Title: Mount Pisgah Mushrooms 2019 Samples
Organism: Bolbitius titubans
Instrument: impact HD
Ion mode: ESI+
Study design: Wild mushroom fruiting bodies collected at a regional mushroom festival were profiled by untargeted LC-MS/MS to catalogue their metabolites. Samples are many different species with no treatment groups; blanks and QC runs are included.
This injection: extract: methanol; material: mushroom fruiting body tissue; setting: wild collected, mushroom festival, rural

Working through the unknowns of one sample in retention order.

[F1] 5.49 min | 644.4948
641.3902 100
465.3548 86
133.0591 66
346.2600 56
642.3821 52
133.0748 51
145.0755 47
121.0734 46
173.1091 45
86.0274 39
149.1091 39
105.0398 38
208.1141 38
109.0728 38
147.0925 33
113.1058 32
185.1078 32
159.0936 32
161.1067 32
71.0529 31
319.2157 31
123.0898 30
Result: Small ions: 161.1067 C10H13N2+, 145.0755 C9H9N2+. No confident formula. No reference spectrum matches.

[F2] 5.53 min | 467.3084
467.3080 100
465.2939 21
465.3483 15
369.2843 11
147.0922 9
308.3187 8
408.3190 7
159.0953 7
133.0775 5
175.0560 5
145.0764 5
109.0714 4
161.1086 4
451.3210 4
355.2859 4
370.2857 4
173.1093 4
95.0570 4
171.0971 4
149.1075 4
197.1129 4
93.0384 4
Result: Small ions: 149.1075 C9H13N2+, 145.0764 C9H9N2+. No confident formula. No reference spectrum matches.

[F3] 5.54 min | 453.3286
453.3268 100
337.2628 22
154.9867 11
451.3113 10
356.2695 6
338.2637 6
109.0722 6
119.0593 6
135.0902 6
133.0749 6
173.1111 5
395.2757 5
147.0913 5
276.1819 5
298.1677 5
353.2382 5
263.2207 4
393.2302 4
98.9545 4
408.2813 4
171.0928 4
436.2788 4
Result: Small ions: 147.0913 C9H11N2+. No confident formula. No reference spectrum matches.

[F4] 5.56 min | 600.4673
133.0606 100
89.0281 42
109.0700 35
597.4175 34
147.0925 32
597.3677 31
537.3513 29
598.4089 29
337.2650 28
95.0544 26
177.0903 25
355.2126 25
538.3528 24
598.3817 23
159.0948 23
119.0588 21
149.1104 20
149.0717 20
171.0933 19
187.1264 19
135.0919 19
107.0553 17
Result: Small ions: 135.0919 C8H11N2+. No confident formula. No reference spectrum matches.

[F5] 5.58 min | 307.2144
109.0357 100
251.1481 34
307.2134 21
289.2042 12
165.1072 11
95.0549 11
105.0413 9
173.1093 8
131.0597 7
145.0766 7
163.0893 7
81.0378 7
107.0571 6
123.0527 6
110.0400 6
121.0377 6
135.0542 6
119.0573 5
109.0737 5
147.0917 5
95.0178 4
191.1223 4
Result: Precursor loses H2O to 289.2042. Small ions: 131.0597 C8H7N2+. No confident formula. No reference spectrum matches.

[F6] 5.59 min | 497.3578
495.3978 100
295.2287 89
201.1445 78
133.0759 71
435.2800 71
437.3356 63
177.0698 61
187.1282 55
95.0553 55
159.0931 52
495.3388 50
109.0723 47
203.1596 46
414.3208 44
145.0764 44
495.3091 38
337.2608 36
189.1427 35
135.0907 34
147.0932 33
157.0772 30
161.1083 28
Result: Precursor loses C2H4O2 to 437.3356. Small ions: 145.0764 C9H9N2+, 133.0759 C8H9N2+. No confident formula. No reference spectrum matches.

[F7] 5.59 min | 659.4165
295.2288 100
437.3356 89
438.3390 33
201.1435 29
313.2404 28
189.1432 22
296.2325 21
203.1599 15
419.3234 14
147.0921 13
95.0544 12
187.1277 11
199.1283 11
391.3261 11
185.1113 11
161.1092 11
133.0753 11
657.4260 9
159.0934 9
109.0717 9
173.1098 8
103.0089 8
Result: Small ions: 147.0921 C9H11N2+, 133.0753 C8H9N2+. No confident formula. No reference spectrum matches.

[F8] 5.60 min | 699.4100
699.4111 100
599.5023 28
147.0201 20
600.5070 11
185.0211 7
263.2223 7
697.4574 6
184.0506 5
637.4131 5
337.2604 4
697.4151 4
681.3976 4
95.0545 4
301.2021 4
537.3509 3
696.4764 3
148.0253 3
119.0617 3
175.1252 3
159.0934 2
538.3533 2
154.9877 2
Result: The ion is C38H60NaO10+. This scan alone may not settle the call.

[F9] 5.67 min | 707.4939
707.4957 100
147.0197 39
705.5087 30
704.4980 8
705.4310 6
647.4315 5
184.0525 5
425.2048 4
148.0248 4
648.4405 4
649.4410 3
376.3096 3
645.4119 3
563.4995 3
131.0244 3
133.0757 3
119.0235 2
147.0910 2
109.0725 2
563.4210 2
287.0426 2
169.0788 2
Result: Small ions: 147.0910 C9H11N2+, 133.0757 C8H9N2+. No confident formula. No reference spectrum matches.

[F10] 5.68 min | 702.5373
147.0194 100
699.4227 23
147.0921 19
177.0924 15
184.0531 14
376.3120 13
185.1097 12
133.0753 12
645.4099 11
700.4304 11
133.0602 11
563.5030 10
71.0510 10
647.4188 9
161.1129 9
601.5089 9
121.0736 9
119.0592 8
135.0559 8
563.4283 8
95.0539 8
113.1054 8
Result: Small ions: 147.0921 C9H11N2+, 133.0753 C8H9N2+. No confident formula. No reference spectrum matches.

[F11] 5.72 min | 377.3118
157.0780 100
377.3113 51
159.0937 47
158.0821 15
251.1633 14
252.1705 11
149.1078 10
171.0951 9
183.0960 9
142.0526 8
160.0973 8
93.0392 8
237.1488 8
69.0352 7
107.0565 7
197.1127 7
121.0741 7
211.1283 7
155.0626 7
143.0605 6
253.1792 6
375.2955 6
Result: Small ions: 149.1078 C9H13N2+, 143.0605 C9H7N2+. No confident formula. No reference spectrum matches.

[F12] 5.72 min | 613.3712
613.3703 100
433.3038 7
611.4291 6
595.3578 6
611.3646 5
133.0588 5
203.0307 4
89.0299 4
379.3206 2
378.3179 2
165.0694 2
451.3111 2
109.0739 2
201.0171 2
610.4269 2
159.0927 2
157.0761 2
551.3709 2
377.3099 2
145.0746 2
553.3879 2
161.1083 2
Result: Precursor loses H2O to 595.3578. Small ions: 157.0761 C10H9N2+. No confident formula. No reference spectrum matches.

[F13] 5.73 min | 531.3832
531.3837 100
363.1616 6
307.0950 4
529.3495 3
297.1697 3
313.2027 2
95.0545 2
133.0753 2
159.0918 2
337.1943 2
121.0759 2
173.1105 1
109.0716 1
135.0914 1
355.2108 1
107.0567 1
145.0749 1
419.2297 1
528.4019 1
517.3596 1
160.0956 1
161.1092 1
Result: Small ions: 159.0918 C10H11N2+, 135.0914 C8H11N2+, 133.0753 C8H9N2+, 121.0759 C7H9N2+. Often a marker: 159.0918 (tryptophan immonium); isomers are possible. No confident formula. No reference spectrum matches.

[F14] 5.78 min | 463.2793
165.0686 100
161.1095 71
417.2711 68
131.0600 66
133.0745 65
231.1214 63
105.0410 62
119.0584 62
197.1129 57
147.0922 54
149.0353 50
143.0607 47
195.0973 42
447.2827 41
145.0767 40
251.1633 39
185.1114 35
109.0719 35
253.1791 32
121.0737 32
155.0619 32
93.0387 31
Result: Precursor loses CH2O2 to 417.2711. Small ions: 143.0607 C9H7N2+, 131.0600 C8H7N2+. No confident formula. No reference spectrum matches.

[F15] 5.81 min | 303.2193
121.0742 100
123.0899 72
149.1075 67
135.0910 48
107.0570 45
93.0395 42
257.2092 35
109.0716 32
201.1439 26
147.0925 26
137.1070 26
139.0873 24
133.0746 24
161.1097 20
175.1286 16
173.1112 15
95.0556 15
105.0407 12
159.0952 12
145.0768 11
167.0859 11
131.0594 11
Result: Small ions: 149.1075 C9H13N2+, 139.0873 C7H11N2O+, 137.1070 C8H13N2+. No confident formula. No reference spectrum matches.

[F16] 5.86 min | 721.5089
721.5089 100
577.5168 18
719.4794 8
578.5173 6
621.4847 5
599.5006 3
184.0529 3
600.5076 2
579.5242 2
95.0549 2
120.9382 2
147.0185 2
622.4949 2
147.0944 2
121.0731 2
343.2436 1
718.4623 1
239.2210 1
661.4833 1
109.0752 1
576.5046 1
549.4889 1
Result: Small ions: 109.0752 C6H9N2+. No confident formula. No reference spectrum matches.

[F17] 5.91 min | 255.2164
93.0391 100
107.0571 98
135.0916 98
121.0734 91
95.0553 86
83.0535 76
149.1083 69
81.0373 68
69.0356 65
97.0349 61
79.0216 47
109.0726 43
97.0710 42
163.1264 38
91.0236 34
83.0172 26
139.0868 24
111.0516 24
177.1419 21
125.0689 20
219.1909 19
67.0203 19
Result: Small ions: 139.0868 C7H11N2O+. No confident formula. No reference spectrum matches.

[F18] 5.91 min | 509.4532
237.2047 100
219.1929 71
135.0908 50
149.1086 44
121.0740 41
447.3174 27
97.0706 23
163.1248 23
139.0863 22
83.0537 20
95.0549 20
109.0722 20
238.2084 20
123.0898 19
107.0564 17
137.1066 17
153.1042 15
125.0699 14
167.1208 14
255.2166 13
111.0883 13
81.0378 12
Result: Small ions: 137.1066 C8H13N2+, 135.0908 C8H11N2+. No confident formula. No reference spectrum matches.

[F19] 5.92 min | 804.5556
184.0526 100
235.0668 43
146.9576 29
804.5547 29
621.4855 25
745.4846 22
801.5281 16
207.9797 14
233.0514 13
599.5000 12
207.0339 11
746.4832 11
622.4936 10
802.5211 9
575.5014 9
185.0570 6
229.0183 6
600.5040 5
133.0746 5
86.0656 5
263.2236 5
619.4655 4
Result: Tentatively the lipid PC 36:4 (C44H80NO8P, [M+Na]+). This scan alone may not settle the call.
Peak assignments: 804.5547 precursor | 746.4832 C41H72NaO8P+• | 599.5000 C37H68NaO4+

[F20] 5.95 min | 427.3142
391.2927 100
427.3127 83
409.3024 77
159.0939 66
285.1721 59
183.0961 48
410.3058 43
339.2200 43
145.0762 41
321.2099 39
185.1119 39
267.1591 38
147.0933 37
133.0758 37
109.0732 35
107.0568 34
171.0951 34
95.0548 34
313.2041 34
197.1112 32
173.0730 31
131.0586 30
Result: Precursor loses H2O to 409.3024, 2 H2O to 391.2927. Small ions: 145.0762 C9H9N2+, 133.0758 C8H9N2+. No confident formula. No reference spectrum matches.

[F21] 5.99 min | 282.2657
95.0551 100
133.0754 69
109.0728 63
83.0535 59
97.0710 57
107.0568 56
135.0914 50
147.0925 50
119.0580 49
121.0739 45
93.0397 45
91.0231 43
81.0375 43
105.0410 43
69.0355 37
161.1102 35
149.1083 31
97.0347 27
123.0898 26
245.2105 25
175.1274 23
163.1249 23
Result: No confident formula. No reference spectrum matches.

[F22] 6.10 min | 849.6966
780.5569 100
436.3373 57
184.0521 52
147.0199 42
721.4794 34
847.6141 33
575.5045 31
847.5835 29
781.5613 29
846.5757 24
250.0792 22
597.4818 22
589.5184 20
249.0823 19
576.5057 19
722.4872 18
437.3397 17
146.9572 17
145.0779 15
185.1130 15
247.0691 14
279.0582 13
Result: No confident formula. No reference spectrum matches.
